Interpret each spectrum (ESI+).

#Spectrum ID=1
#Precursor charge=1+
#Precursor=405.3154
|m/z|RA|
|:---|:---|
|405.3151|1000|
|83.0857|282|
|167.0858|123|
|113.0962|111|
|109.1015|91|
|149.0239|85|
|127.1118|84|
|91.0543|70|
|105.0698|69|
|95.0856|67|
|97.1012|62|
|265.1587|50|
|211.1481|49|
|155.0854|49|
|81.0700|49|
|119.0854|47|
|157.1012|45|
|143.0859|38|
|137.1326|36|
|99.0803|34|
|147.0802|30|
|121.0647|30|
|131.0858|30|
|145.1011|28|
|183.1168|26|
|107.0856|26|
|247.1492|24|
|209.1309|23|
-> Candidate ion formulas, none certain: C29H41O+ (94% of fragment height). Under C29H41O+: assigned ions: 265.1587 C19H21O+, 247.1492 C19H19+, 211.1481 C16H19+, 183.1168 C14H15+, 167.0858 C13H11+, 157.1012 C12H13+, 155.0854 C12H11+, 147.0802 C10H11O+, 145.1011 C11H13+, 143.0859 C11H11+, 137.1326 C10H17+, 131.0858 C10H11+, 127.1118 C8H15O+, 121.0647 C8H9O+, 119.0854 C9H11+, 113.0962 C7H13O+, 109.1015 C8H13+, 107.0856 C8H11+, 105.0698 C8H9+, 99.0803 C6H11O+, 97.1012 C7H13+, 95.0856 C7H11+, 91.0543 C7H7+, 83.0857 C6H11+, 81.0700 C6H9+. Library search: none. tR 11.1 min.

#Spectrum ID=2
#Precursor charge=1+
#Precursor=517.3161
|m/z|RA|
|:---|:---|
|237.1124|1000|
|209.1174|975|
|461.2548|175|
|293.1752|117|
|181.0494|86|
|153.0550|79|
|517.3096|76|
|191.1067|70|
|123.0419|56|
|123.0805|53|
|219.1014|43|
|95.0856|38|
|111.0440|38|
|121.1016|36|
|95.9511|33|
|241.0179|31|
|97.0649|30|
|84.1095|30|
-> Likely formula C30H44O7 ([M+H]+, ion C30H45O7+). tR 11.1 min.
Peak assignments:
123.0805: C8H11O+
153.0550: C8H9O3+
181.0494: C9H9O4+
191.1067: C12H15O2+
209.1174: C12H17O3+
219.1014: C13H15O3+
237.1124: C13H17O4+
293.1752: C17H25O4+
461.2548: C26H37O7+ (C4H8 lost)

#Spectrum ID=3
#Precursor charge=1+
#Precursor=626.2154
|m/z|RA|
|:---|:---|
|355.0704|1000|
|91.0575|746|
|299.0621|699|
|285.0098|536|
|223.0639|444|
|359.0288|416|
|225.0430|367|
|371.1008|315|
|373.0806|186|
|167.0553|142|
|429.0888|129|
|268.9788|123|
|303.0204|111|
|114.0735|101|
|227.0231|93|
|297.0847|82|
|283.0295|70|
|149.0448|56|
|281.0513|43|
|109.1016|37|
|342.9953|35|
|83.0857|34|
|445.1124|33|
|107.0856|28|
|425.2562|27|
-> Likely siloxane background ion. tR 11.1 min.

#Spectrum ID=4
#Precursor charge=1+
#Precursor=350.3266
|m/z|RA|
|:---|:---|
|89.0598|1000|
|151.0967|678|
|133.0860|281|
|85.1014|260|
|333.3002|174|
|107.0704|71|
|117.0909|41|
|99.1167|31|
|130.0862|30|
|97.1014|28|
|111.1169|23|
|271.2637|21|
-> Tentatively 2-[2-(2-tridecoxyethoxy)ethoxy]ethanol, CCCCCCCCCCCCCOCCOCCOCCO or a related isomer (C19H40O4, [M+NH4]+). Class: Organooxygen compounds. tR 11.2 min.
Peak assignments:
85.1014: C6H13+
107.0704: C4H11O3+
117.0909: C6H13O2+
151.0967: C6H15O4+ (C13H29N lost)
333.3002: C19H41O4+ (NH3 lost)
Possible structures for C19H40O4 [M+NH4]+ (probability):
2-[2-(2-tridecoxyethoxy)ethoxy]ethanol, CCCCCCCCCCCCCOCCOCCOCCO (0.55)
2-[2-[2-(11-methyldodecoxy)ethoxy]ethoxy]ethanol, CC(C)CCCCCCCCCCOCCOCCOCCO (0.07)
something else (0.38)

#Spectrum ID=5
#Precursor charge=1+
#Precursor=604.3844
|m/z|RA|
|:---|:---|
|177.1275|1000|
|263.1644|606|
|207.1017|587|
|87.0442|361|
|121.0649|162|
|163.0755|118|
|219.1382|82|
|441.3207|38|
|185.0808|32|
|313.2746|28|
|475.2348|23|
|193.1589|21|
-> [M+NH4]+ of C34H50O8, probably Cc1cc(CCC(=O)OCCOCCOCCOC(=O)CCc2cc(C)c(O)c(C(C)(C)C)c2)cc(C(C)(C)C)c1O. Class: Benzene and substituted derivatives. tR 11.2 min.
Peak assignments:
87.0442: C4H7O2+
121.0649: C8H9O+
163.0755: C10H11O2+
177.1275: C12H17O+ (*Cc1cc(C)c(O)c(C(C)(C)C)c1)
207.1017: C12H15O3+
219.1382: C14H19O2+ (*C(=O)CCc1cc(C)c(O)c(C(C)(C)C)c1)
263.1644: C16H23O3+ (*CCOC(=O)CCc1cc(C)c(O)c(C(C)(C)C)c1)
Possible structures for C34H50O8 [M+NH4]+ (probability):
Cc1cc(CCC(=O)OCCOCCOCCOC(=O)CCc2cc(C)c(O)c(C(C)(C)C)c2)cc(C(C)(C)C)c1O (0.84)
something else (0.16)

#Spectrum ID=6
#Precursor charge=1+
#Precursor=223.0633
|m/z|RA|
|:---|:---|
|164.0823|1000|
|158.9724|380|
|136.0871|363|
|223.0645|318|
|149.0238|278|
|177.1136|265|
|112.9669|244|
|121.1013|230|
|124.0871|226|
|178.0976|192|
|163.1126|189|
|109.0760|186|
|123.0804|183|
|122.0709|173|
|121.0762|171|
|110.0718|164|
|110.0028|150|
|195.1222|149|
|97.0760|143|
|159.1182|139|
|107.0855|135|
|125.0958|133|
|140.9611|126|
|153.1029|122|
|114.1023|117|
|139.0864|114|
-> Small ions: 136.0871 C7H10N3+, 125.0958 C8H13O+, 124.0871 C6H10N3+, 122.0709 C6H8N3+, 121.0762 C7H9N2+, 109.0760 C6H9N2+, 107.0855 C8H11+, 97.0760 C5H9N2+. No formula scored well. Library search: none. tR 11.2 min.

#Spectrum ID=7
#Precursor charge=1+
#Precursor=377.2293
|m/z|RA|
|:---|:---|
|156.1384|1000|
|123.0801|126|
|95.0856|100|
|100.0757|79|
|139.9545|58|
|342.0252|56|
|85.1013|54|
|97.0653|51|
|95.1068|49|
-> Small ions: 156.1384 C9H18NO+, 123.0801 C8H11O+, 100.0757 C5H10NO+, 97.0653 C6H9O+, 95.0856 C7H11+, 85.1013 C6H13+. No formula scored well. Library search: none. tR 11.2 min.

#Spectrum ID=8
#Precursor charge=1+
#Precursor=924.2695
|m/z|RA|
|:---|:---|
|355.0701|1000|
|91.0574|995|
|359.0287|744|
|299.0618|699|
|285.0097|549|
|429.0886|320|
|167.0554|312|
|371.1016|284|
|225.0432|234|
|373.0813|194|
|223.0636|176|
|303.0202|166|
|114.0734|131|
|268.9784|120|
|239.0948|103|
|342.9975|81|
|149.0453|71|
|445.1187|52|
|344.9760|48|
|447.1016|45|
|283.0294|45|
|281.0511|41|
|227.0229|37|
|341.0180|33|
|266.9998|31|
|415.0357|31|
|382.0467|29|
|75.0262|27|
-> Likely siloxane background ion. tR 11.3 min.

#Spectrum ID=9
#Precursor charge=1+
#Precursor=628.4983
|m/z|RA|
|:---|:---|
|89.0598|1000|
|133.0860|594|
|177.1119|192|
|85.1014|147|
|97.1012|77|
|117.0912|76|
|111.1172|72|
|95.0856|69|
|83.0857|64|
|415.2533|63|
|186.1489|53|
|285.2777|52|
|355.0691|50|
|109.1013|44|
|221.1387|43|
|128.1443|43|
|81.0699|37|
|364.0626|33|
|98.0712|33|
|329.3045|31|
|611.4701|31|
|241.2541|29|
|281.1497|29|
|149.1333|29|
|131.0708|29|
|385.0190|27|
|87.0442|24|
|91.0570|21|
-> Tentatively CCCCCCCCCCCCCCOCCOCCOCCOCCOCCOCCOCCOCCOCCO or a related isomer (C32H66O10, [M+NH4]+). Class: Organooxygen compounds. tR 11.3 min.
Peak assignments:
83.0857: C6H11+
85.1014: C6H13+
89.0598: C4H9O2+
95.0856: C7H11+
97.1012: C7H13+
109.1013: C8H13+
111.1172: C8H15+
117.0912: C6H13O2+
133.0860: C6H13O3+
177.1119: C8H17O4+
186.1489: C10H20NO2+
221.1387: C10H21O5+
415.2533: C18H39O10+
Possible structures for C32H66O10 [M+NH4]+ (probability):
CCCCCCCCCCCCCCOCCOCCOCCOCCOCCOCCOCCOCCOCCO (0.62)
something else (0.38)

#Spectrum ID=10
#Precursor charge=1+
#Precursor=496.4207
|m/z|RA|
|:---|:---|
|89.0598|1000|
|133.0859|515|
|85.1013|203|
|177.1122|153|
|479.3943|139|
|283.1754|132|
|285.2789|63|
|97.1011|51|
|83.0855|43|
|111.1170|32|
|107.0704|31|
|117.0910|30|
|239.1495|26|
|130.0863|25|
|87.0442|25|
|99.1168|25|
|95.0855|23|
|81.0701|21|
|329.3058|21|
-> Tentatively 3,6,9,12,15,18-Hexaoxadotriacontan-1-ol, CCCCCCCCCCCCCCOCCOCCOCCOCCOCCOCCO or a related isomer (C26H54O7, [M+NH4]+). Class: Organooxygen compounds. tR 11.3 min.
Peak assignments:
83.0855: C6H11+
85.1013: C6H13+
97.1011: C7H13+
283.1754: C12H27O7+
479.3943: C26H55O7+ (NH3 lost)
Possible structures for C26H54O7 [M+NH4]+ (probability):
3,6,9,12,15,18-Hexaoxadotriacontan-1-ol, CCCCCCCCCCCCCCOCCOCCOCCOCCOCCOCCO (0.59)
something else (0.41)

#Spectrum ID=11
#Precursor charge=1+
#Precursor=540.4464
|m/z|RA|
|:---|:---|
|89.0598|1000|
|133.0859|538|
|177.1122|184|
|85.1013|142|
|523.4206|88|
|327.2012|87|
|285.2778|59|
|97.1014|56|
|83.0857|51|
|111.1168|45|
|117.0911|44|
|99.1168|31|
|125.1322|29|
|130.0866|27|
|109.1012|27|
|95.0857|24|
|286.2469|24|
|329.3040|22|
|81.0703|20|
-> Tentatively CCCCCCCCCCCCCCOCCOCCOCCOCCOCCOCCOCCO or a related isomer (C28H58O8, [M+NH4]+). Class: Organooxygen compounds. tR 11.3 min.
Peak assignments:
83.0857: C6H11+
85.1013: C6H13+
97.1014: C7H13+
111.1168: C8H15+
117.0911: C6H13O2+
327.2012: C14H31O8+
523.4206: C28H59O8+ (NH3 lost)
Possible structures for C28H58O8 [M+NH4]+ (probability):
CCCCCCCCCCCCCCOCCOCCOCCOCCOCCOCCOCCO (0.51)
something else (0.49)

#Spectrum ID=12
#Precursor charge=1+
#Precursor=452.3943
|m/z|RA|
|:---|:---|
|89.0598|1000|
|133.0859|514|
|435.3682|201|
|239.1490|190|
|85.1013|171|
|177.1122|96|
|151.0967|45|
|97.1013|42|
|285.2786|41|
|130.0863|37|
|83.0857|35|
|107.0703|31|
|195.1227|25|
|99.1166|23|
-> Likely CCCCCCCCCCCCCCOCCOCCOCCOCCOCCO or a close isomer (C24H50O6, [M+NH4]+). Class: Organooxygen compounds. tR 11.4 min.
Peak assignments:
85.1013: C6H13+
97.1013: C7H13+
151.0967: C6H15O4+
239.1490: C10H23O6+
435.3682: C24H51O6+ (NH3 lost)
Possible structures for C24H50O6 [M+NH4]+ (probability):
CCCCCCCCCCCCCCOCCOCCOCCOCCOCCO (0.73)
something else (0.27)

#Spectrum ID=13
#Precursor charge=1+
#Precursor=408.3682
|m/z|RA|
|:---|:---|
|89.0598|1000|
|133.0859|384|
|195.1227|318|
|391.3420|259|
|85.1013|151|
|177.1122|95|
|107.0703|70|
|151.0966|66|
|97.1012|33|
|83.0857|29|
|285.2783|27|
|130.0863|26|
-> Tentatively 2-[2-[2-(2-tetradecoxyethoxy)ethoxy]ethoxy]ethanol, CCCCCCCCCCCCCCOCCOCCOCCOCCO or a related isomer (C22H46O5, [M+NH4]+). Class: Organooxygen compounds. tR 11.4 min.
Peak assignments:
85.1013: C6H13+
107.0703: C4H11O3+
151.0966: C6H15O4+
195.1227: C8H19O5+
391.3420: C22H47O5+ (NH3 lost)
Possible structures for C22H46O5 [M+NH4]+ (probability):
2-[2-[2-(2-tetradecoxyethoxy)ethoxy]ethoxy]ethanol, CCCCCCCCCCCCCCOCCOCCOCCOCCO (0.69)
something else (0.31)

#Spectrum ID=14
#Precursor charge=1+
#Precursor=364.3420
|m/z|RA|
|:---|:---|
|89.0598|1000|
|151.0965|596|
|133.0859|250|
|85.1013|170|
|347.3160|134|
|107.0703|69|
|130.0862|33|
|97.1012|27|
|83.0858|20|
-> Tentatively 2-[2-(2-tetradecoxyethoxy)ethoxy]ethanol, CCCCCCCCCCCCCCOCCOCCOCCO or a related isomer (C20H42O4, [M+NH4]+). Class: Organooxygen compounds. tR 11.4 min.
Peak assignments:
85.1013: C6H13+
107.0703: C4H11O3+
151.0965: C6H15O4+
347.3160: C20H43O4+ (NH3 lost)
Possible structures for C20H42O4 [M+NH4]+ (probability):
2-[2-(2-tetradecoxyethoxy)ethoxy]ethanol, CCCCCCCCCCCCCCOCCOCCOCCO (0.61)
something else (0.39)

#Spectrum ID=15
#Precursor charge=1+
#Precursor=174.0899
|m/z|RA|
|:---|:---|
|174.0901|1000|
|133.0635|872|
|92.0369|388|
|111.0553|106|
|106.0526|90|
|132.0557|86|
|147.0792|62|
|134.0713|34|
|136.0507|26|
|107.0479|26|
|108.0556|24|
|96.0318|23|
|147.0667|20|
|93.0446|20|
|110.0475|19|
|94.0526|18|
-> Small ions: 132.0557 C7H6N3+. No formula scored well. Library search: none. tR 11.4 min.

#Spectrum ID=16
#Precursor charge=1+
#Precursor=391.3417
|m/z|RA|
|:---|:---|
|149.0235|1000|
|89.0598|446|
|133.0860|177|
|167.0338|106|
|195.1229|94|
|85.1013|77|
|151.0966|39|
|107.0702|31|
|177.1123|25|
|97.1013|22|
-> Composition C22H47O5+; not identified further. tR 11.4 min.

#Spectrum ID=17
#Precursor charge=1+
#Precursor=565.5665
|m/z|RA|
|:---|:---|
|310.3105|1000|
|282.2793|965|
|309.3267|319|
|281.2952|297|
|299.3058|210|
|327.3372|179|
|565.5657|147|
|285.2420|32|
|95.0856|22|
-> Likely N-[2-(hexadecanoylamino)ethyl]octadecanamide, CCCCCCCCCCCCCCCCCC(=O)NCCNC(=O)CCCCCCCCCCCCCCC or a close isomer (C36H72N2O2, [M+H]+). tR 11.4 min.
Peak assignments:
281.2952: C18H37N2+
282.2793: C18H36NO+
299.3058: C18H39N2O+
309.3267: C20H41N2+
310.3105: C20H40NO+
327.3372: C20H43N2O+
565.5657: precursor
Possible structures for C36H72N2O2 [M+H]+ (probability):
N-[2-(hexadecanoylamino)ethyl]octadecanamide, CCCCCCCCCCCCCCCCCC(=O)NCCNC(=O)CCCCCCCCCCCCCCC (0.73)
something else (0.27)

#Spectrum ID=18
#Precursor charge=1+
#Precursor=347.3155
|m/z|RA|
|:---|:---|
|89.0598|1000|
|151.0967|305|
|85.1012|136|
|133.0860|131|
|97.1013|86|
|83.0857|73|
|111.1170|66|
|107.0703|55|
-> Likely 2-[2-(2-tetradecoxyethoxy)ethoxy]ethanol, CCCCCCCCCCCCCCOCCOCCOCCO or a close isomer (C20H42O4, [M+H]+). Class: Organooxygen compounds. tR 11.4 min.
Peak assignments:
83.0857: C6H11+
85.1012: C6H13+
97.1013: C7H13+
107.0703: C4H11O3+
111.1170: C8H15+
151.0967: C6H15O4+ (C14H28 lost)
Possible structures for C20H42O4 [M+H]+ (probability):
2-[2-(2-tetradecoxyethoxy)ethoxy]ethanol, CCCCCCCCCCCCCCOCCOCCOCCO (0.72)
something else (0.28)

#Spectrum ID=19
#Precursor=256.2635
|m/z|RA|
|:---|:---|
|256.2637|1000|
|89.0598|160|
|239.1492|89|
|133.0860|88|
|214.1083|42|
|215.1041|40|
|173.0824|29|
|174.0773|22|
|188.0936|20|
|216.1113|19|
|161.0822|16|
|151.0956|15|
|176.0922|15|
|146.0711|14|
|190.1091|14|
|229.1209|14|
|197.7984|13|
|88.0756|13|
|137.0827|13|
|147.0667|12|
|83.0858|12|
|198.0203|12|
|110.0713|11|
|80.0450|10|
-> Best ion formula, uncertain: C16H34NO+. A better scan would help confirm this. tR 11.4 min.

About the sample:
Source given for the study: environmental samples
MS platform: Q Exactive
Run details: material: dissolved organic matter from seawater (PPL extract); method: C18 reverse phase, Q Exactive, positive ESI; extract: solid phase extraction (PPL), methanol
Study: Lab ETNP 2017 and 2018
Keywords: DOM, marine metabolomes
Accession: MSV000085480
